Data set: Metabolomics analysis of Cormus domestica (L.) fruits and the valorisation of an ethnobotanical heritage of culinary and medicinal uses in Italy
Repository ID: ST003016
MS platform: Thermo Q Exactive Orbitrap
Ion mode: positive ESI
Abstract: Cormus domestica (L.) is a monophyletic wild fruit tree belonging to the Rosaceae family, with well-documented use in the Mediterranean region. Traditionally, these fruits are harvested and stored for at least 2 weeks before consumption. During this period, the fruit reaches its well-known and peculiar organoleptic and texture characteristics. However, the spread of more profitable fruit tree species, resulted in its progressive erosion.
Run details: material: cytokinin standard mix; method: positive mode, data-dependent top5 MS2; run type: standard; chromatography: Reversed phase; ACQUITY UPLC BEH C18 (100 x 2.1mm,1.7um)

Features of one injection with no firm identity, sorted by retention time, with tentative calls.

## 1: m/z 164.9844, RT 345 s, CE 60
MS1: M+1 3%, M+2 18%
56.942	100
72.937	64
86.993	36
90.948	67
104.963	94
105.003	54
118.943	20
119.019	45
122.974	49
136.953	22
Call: Reads as inorganic or metal-containing ion.

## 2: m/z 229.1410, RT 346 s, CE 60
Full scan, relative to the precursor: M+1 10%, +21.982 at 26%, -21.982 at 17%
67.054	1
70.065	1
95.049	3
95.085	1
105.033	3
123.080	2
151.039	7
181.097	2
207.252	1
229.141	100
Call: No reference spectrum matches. No confident formula.

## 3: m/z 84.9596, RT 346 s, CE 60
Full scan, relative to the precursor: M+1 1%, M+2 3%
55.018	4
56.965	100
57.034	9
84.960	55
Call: Reads as inorganic or metal-containing ion.

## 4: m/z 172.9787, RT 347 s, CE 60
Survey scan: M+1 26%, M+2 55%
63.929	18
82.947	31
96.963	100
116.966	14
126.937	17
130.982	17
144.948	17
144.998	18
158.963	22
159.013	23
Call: Reads as inorganic or metal-containing ion.

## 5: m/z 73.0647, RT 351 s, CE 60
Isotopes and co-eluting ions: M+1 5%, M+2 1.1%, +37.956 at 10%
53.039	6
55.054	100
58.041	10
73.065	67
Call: Ion C4H9O+, likely [M+H]+ of C4H8O; structure open.
Peaks: m/z 73.065 precursor; m/z 55.054 C4H7+ (H2O lost)
Chance of each structure for C4H8O [M+H]+: Butanone, CCC(C)=O 0.29; 2-methylpropanal, CC(C)C=O 0.11; other 0.60

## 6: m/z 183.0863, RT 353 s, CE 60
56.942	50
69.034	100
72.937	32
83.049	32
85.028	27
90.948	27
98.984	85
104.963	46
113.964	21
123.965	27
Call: [M+H]+ of C6H14O6; a weak lead is Mannitol, OCC(O)C(O)C(O)C(O)CO or something close to it. Much of the strong signal is not assigned to this ion. The spectrum may be mixed.

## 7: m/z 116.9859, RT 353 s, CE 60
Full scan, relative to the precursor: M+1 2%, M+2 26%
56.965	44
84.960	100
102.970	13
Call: Reads as inorganic or metal-containing ion.

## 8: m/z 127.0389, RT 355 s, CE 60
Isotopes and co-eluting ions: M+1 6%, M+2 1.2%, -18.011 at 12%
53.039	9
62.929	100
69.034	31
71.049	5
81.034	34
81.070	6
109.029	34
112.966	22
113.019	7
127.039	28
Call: Composition C6H7O3+; not identified further.

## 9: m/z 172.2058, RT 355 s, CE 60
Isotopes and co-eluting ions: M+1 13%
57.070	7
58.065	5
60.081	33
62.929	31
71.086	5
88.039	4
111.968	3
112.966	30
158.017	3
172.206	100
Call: Ion C11H26N+, likely [M]+ of C11H26N; structure open.

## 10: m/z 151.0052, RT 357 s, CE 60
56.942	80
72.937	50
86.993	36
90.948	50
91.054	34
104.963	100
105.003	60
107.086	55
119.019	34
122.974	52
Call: Reads as inorganic or metal-containing ion. The spectrum may be mixed.

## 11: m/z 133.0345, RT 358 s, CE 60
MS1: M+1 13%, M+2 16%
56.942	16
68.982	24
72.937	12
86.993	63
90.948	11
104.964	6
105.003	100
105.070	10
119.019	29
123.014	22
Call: Reads as magnesium adduct ion (MgC3H9O4+).

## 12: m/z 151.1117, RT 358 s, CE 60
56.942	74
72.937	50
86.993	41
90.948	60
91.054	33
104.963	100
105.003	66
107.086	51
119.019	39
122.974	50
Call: Composition C10H15O+; not identified further. Much of the strong signal is not assigned to this ion. The spectrum may be mixed.

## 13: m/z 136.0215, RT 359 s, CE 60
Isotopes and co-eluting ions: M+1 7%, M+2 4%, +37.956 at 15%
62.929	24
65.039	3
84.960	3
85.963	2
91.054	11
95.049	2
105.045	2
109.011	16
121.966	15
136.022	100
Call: Tentative composition C7H6NS+.

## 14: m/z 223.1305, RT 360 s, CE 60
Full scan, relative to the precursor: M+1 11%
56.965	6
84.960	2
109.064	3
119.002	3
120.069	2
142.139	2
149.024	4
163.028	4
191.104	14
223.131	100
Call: Tentative composition C11H20NaO3+. A better scan would help confirm this.

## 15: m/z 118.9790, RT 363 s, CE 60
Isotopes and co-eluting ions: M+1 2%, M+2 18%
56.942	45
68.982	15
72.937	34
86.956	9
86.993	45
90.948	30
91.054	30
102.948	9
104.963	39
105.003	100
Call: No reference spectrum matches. No confident formula. Losses from the precursor: C2H4 to 90.948, C2H6O to 72.937.
